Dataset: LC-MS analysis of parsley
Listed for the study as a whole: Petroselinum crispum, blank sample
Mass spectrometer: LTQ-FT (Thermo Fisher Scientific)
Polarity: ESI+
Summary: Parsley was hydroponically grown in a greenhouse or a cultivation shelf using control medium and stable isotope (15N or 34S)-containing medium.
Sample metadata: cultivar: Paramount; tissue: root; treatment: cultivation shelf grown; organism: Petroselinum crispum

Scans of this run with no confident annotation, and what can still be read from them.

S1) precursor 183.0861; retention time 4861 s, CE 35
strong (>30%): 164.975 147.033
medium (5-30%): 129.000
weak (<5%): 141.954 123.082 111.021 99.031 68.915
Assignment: Best ion formula, uncertain: C6H15O6+. A better scan would help confirm this. Much of the strong signal is not assigned to this ion.

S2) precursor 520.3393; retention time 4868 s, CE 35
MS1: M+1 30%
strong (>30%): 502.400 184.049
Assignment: Best ion formula, uncertain: C26H51NO7P+. A better scan would help confirm this.

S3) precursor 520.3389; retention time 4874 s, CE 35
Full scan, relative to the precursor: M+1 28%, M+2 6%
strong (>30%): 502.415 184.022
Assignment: Best ion formula, uncertain: C26H51NO7P+. A better scan would help confirm this. Much of the strong signal is not assigned to this ion.
